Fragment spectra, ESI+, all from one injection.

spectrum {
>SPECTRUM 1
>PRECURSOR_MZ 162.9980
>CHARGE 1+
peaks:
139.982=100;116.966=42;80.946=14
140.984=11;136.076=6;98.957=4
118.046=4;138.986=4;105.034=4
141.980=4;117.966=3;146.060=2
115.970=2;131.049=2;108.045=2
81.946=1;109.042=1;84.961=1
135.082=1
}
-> Likely inorganic or metal-containing ion. tR 1.0 min.

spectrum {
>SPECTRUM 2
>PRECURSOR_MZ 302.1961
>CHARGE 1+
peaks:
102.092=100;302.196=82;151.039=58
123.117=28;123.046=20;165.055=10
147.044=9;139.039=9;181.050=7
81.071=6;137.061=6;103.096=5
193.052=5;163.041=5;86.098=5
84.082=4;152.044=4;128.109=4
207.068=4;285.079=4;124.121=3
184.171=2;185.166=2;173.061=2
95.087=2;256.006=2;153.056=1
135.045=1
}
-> [M+H]+ of C15H27NO5; best candidate, uncertain: CC1(C)CC(OC(=O)CCC(=O)O)CC(C)(C)N1CCO. A better scan would help confirm this. tR 0.8 min.
Candidates for C15H27NO5 [M+H]+, with the chance of each: CC1(C)CC(OC(=O)CCC(=O)O)CC(C)(C)N1CCO, p=59%; CC1(C)CC(O)CC(C)(C)N1CCOC(=O)CCC(=O)O, p=4%; CCON1C(C)(C)CC(OC(=O)CCC(=O)O)CC1(C)C, p=3%; CC(O)N1C(C)(C)CC(OC(=O)CCC(=O)O)CC1(C)C, p=3%; other, p=31%
Peak formulas, by exact mass: m/z 302.196 C15H28NO5+ (precursor); m/z 165.055 C9H9O3+; m/z 151.039 C8H7O3+; m/z 147.044 C9H7O2+; m/z 139.039 C7H7O3+; m/z 123.117 C9H15+; m/z 102.092 C5H12NO+

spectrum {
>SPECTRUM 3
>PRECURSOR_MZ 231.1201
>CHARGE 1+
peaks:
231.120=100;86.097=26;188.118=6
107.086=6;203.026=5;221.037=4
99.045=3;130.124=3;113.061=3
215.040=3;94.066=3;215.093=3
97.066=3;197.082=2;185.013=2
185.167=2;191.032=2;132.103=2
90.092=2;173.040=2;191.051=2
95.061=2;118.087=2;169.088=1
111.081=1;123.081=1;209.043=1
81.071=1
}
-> Fragments with one fitting formula: 107.086 C8H11+, 86.097 C5H12N+. tR 1.0 min.

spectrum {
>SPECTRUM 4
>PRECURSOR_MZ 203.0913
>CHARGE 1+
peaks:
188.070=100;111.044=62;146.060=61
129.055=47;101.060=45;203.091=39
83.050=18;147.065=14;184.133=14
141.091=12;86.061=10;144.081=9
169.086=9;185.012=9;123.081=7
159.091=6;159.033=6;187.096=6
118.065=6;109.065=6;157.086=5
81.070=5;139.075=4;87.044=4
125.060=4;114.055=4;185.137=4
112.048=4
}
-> Tentative composition C9H15O5+. tR 0.9 min.

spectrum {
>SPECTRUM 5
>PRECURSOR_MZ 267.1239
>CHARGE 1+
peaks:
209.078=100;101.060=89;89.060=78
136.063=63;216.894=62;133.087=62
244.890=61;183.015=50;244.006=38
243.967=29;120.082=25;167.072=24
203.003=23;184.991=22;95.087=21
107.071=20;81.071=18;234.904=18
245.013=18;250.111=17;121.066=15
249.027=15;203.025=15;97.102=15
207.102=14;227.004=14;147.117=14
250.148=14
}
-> Precursor loses C2H4O2 to 207.102, C6H10O4 to 121.066. Fragments with one fitting formula: 147.117 C11H15+, 101.060 C5H9O2+, 89.060 C4H9O2+. tR 0.8 min.

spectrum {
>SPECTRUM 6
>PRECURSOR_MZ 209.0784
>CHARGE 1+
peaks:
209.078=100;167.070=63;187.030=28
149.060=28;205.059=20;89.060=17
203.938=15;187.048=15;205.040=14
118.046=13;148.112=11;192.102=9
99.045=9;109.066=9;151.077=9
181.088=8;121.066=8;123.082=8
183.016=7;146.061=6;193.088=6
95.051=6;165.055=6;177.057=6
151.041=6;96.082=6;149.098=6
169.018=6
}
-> Tentative composition C9H14NaO4+. A better scan would help confirm this. tR 0.9 min.

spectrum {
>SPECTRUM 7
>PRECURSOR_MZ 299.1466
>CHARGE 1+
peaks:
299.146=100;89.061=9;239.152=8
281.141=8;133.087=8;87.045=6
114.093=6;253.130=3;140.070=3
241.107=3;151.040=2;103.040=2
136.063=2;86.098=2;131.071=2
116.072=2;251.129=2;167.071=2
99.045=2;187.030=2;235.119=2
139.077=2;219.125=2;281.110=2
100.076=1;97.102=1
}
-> Fragments with one fitting formula: 100.076 C5H10NO+, 97.102 C7H13+. tR 1.0 min.

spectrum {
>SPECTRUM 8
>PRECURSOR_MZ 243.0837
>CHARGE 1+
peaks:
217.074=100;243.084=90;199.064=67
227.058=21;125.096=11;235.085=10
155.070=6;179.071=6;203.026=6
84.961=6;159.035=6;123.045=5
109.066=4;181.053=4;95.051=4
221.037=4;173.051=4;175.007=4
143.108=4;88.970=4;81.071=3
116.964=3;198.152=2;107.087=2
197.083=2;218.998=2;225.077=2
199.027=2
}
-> The ion is C9H16NaO6+. Another ion of the same compound would help confirm this. Some main peaks are unassigned, so the spectrum may be mixed. tR 1.0 min.

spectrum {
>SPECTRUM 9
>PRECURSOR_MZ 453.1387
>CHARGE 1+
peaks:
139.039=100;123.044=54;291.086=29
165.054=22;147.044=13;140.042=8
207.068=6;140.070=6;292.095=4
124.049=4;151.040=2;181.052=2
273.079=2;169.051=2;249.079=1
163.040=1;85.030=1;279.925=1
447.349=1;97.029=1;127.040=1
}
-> [M+H]+ of C21H24O11; a weak lead is Catechin 7-O-glucopyranoside, OCC1OC(Oc2cc(O)c3c(c2)OC(c2ccc(O)c(O)c2)C(O)C3)C(O)C(O)C1O or something close to it. Class: Flavonoids. tR 1.0 min.
Candidates for C21H24O11 [M+H]+, with the chance of each: Catechin 7-O-glucopyranoside, OCC1OC(Oc2cc(O)c3c(c2)OC(c2ccc(O)c(O)c2)C(O)C3)C(O)C(O)C1O, p=50%; Catechin-5-O-glucoside, OCC1OC(Oc2cc(O)cc3c2CC(O)C(c2ccc(O)c(O)c2)O3)C(O)C(O)C1O, p=17%; Catechin 4'-O-glucopyranoside, OCC1OC(Oc2ccc(C3Oc4cc(O)cc(O)c4CC3O)cc2O)C(O)C(O)C1O, p=7%; Catechin 3'-glucoside, OCC1OC(Oc2cc(C3Oc4cc(O)cc(O)c4CC3O)ccc2O)C(O)C(O)C1O, p=5%; other, p=21%
Peak formulas, by exact mass: m/z 291.086 C15H15O6+; m/z 165.054 C9H9O3+; m/z 147.044 C9H7O2+; m/z 139.039 C7H7O3+; m/z 123.044 C7H7O2+

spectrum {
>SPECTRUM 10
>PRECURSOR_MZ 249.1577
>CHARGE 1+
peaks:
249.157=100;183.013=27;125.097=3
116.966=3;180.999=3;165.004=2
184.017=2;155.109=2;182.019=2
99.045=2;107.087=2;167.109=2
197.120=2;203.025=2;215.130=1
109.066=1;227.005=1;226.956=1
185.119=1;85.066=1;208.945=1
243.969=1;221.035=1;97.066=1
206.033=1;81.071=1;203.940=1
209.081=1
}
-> Tentative composition C12H22N2NaO2+. Another ion of the same compound would help confirm this. tR 0.9 min.

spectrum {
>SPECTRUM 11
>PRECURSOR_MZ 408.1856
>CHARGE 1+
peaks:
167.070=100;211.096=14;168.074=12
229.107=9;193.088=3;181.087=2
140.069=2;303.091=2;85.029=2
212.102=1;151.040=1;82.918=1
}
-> [M+NH4]+ of C17H26O10; a weak lead is COc1cc(CC(O)CO)cc(OC)c1OC1OC(CO)C(O)C(O)C1O or something close to it. tR 0.9 min.
Candidates for C17H26O10 [M+NH4]+, with the chance of each: COc1cc(CC(O)CO)cc(OC)c1OC1OC(CO)C(O)C(O)C1O, p=53%; Todatriol glucoside, COc1cc(CC(O)COC2OC(CO)C(O)C(O)C2O)cc(O)c1OC, p=10%; COc1cc(CC(O)COC2OC(CO)C(O)C(O)C2O)cc(OC)c1O, p=6%; other, p=31%
Peak formulas, by exact mass: m/z 229.107 C11H17O5+; m/z 211.096 C11H15O4+; m/z 167.070 C9H11O3+

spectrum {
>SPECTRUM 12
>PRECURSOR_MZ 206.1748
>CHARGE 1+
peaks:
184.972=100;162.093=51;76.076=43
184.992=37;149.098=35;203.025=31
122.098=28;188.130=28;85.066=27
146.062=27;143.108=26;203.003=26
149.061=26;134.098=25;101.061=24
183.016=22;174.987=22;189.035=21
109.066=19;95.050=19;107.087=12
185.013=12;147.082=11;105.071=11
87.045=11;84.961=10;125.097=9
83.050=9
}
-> Tentative composition C10H24NO3+. A better scan would help confirm this. Some main peaks are unassigned, so the spectrum may be mixed. tR 0.9 min.

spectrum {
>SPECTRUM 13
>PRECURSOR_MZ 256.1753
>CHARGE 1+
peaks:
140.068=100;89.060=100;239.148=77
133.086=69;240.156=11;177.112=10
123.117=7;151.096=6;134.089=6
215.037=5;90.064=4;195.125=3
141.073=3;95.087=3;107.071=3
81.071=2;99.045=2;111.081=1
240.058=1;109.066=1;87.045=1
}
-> The ion is C10H26NO6+. Class: Organooxygen compounds. tR 1.0 min.
Peak formulas, by exact mass: m/z 239.148 C10H23O6+; m/z 177.112 C8H17O4+; m/z 151.096 C6H15O4+; m/z 123.117 C9H15+; m/z 89.060 C4H9O2+

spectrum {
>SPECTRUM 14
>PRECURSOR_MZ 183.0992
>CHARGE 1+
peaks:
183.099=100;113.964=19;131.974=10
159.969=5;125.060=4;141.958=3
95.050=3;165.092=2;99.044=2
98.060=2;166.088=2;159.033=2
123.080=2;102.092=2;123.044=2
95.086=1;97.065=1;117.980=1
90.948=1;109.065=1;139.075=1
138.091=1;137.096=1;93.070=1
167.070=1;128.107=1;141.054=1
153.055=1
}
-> Tentative composition C6H11N6O+. A better scan would help confirm this. tR 0.9 min.

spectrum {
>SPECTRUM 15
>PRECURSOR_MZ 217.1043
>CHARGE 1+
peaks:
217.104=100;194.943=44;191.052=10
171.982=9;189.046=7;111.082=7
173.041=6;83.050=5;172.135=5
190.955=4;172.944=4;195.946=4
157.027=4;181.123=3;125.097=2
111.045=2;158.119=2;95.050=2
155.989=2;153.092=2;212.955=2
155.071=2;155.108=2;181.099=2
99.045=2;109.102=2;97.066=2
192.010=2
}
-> Likely inorganic or metal-containing ion. A better scan would help confirm this. tR 0.9 min.

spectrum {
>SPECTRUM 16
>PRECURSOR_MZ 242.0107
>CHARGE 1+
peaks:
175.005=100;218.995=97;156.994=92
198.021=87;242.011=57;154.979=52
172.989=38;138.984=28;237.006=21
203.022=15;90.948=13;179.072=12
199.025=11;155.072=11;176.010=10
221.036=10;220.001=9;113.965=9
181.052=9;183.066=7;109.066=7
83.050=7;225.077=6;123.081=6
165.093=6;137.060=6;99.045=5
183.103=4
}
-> Reads as iron adduct ion (FeC8H12NO4+). tR 0.8 min.

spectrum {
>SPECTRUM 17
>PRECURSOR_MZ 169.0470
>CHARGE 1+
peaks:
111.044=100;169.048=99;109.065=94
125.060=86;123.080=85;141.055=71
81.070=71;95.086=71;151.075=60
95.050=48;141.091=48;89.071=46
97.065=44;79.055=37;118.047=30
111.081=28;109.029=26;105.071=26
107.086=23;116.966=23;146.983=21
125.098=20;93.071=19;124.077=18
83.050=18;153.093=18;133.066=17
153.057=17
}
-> Tentative composition C6H10NaO4+. A better scan would help confirm this. Some main peaks are unassigned, so the spectrum may be mixed. tR 1.0 min.

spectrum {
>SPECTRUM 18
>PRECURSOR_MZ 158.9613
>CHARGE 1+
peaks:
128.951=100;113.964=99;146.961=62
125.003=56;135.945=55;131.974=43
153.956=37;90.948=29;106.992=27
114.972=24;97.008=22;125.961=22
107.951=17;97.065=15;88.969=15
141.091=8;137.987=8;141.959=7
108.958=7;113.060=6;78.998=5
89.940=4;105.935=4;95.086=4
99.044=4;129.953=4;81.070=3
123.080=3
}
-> Likely inorganic or metal-containing ion. tR 0.9 min.

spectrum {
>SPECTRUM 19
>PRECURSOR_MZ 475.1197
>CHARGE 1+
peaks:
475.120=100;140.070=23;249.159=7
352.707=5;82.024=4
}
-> The ion is C21H24NaO11+. Another ion of the same compound would help confirm this. tR 1.0 min.

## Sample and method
Source given for the study: environmental samples
Acquired on: Q Exactive
Extract: 50% ethanol swab
Setting: roommates apartment
Material: surface swab
Title: MS Human Habitat Group 4
Keywords: Room, floor, furniture, environment
Accession: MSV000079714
